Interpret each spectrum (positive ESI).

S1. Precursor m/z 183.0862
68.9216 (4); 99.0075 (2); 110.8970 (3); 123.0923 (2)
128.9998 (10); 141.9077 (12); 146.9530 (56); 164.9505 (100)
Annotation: Best ion formula, uncertain: C6H15O6+. Much of the strong signal is not assigned to this ion. Retention 76.6 min. CE 35.

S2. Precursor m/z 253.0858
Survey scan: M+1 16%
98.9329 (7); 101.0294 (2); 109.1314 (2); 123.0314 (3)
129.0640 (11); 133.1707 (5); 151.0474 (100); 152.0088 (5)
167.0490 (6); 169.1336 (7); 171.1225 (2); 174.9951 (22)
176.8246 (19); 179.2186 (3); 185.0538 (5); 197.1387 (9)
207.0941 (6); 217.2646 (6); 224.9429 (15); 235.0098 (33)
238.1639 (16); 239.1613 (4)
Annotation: Best ion formula, uncertain: C16H13O3+. This scan alone may not settle the call. Much of the strong signal is not assigned to this ion. Retention 77.1 min. CE 35.

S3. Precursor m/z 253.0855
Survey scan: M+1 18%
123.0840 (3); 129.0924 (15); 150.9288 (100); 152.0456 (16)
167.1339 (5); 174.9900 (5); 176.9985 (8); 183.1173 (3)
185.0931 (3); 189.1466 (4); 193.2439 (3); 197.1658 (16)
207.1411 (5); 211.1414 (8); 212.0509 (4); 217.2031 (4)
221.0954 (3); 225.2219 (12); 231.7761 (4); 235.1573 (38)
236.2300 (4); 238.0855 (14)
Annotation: Best ion formula, uncertain: C16H13O3+. This scan alone may not settle the call. Much of the strong signal is not assigned to this ion. Retention 77.6 min. CE 35.

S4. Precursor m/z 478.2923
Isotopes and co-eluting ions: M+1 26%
337.3107 (100) = C22H41O2+; 460.2668 (4)
Annotation: Best ion formula, uncertain: C23H45NO7P+. This scan alone may not settle the call. Estimated probability 0.73. Retention 78.0 min. CE 35.

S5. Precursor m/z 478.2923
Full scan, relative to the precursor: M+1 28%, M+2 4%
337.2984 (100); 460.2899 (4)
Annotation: A weak lead: LPE 18:2, C23H44NO7P, [M+H]+. This scan alone may not settle the call. Estimated probability 0.69. Retention 78.0 min. CE 35.

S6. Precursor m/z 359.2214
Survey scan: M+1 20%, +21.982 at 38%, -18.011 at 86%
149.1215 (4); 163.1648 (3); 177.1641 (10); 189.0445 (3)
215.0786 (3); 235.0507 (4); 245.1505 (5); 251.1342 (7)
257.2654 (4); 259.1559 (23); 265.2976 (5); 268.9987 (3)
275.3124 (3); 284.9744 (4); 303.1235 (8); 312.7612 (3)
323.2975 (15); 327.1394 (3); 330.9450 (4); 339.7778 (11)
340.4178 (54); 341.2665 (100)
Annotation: Best ion formula, uncertain: C22H31O4+. This ion alone may not settle the call. Much of the strong signal is not assigned to this ion. Retention 78.1 min. CE 35.

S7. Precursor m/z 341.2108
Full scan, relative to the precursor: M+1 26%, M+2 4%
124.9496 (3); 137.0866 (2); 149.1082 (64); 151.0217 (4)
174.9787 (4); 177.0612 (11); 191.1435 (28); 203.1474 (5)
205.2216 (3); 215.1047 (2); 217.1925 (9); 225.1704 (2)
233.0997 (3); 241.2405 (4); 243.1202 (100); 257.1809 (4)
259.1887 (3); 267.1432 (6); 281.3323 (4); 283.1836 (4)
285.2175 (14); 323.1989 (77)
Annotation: Best ion formula, uncertain: C22H29O3+. Much of the strong signal is not assigned to this ion. Retention 78.2 min. CE 35.

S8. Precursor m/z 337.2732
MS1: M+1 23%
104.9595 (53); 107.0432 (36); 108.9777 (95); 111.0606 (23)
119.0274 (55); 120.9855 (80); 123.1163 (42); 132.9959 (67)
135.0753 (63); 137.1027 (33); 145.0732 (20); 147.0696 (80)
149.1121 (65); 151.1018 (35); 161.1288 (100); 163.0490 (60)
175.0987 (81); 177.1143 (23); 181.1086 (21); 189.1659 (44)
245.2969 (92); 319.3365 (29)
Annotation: No annotation. Retention 78.3 min. CE 35.

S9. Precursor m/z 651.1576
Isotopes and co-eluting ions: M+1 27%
271.1697 (100) = C18H23O2+; 403.2085 (3); 433.1624 (3); 475.1365 (2)
501.2042 (2); 519.1646 (56); 565.0925 (4); 632.4185 (5)
633.2925 (3)
Annotation: Ion formula C29H31O17+; adduct and structure open. This scan alone may not settle the call. Estimated probability 0.97. Retention 78.5 min. CE 35.

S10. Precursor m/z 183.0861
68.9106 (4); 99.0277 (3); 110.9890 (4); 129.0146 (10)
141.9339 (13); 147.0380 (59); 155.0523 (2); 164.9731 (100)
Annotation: Best ion formula, uncertain: C6H15O6+. This scan alone may not settle the call. Much of the strong signal is not assigned to this ion. Retention 78.6 min. CE 35.

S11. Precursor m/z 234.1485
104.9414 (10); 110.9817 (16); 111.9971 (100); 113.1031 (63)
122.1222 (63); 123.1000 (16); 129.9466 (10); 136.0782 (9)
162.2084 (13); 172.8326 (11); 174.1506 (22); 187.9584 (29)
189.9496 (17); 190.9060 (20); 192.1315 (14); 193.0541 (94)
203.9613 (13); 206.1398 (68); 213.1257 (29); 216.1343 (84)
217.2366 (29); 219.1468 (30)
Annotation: Best ion formula, uncertain: C14H20NO2+. Much of the strong signal is not assigned to this ion. Retention 78.7 min. CE 35.

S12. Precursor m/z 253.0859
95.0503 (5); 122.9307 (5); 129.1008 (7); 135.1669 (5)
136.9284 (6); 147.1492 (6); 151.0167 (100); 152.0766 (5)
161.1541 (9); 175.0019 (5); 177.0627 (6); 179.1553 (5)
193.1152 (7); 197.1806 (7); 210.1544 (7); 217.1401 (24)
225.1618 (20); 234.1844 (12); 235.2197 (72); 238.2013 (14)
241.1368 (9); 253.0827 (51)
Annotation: Unknown. Retention 78.7 min. CE 35.

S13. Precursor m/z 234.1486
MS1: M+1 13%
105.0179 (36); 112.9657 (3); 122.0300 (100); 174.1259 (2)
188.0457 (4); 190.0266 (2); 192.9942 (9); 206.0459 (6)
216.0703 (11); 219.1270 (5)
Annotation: Best ion formula, uncertain: C14H20NO2+. Much of the strong signal is not assigned to this ion. Retention 79.2 min. CE 35.

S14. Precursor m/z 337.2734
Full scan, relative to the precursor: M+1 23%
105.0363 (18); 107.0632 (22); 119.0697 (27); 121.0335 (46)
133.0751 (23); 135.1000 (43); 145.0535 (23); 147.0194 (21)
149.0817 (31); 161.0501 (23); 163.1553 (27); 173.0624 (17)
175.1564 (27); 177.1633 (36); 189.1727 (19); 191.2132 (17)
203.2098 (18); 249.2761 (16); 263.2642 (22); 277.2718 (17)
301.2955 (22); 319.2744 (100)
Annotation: Best ion formula, uncertain: C21H37O3+. Much of the strong signal is not assigned to this ion. Retention 79.6 min. CE 35.

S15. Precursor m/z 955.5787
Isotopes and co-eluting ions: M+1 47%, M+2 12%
337.3264 (12); 460.2194 (15); 478.3287 (100) = C24H49NO6P+
Annotation: A weak lead: LPE 18:2, C23H44NO7P, [2M+H]+. This ion alone may not settle the call. Estimated probability 0.67. Retention 79.6 min. CE 35.

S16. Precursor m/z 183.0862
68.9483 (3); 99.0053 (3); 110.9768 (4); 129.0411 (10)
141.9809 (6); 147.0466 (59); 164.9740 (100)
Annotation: Best ion formula, uncertain: C6H15O6+. This scan alone may not settle the call. Much of the strong signal is not assigned to this ion. Retention 79.6 min. CE 35.

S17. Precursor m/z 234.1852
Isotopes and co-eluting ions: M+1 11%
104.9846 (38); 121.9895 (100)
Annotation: Best ion formula, uncertain: C15H24NO+. This scan alone may not settle the call. Much of the strong signal is not assigned to this ion. Retention 79.7 min. CE 35.

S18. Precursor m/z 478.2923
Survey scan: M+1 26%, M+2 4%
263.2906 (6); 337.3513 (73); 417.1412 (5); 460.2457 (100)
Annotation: Best ion formula, uncertain: C23H45NO7P+. This scan alone may not settle the call. Much of the strong signal is not assigned to this ion. Retention 79.8 min. CE 35.

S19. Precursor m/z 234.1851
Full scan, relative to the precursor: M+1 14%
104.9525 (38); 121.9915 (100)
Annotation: Best ion formula, uncertain: C15H24NO+. Much of the strong signal is not assigned to this ion. Retention 79.8 min. CE 35.

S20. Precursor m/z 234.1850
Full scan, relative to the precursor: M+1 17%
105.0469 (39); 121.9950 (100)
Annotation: Best ion formula, uncertain: C15H24NO+. Much of the strong signal is not assigned to this ion. Retention 79.8 min. CE 35.

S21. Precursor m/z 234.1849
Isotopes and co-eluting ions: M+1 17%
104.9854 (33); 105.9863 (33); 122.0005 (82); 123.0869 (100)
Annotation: Best ion formula, uncertain: C15H24NO+. Much of the strong signal is not assigned to this ion. Retention 80.1 min. CE 35.

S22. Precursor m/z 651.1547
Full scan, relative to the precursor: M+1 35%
271.0597 (100) = C15H11O5+; 403.1430 (3); 433.2231 (5); 475.2310 (4)
519.1464 (64); 565.1707 (5); 632.5859 (4); 633.4174 (2)
Annotation: Ion formula C29H31O17+; adduct and structure open. This scan alone may not settle the call. Estimated probability 0.98. Retention 80.1 min. CE 35.

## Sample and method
Listed for the study as a whole: Petroselinum crispum, blank sample
MS platform: LTQ-FT (Thermo Fisher Scientific)
Sample: treatment: cultivation shelf grown; tissue: shoot; cultivar: Paramount; organism: Petroselinum crispum
Title: LC-MS analysis of parsley
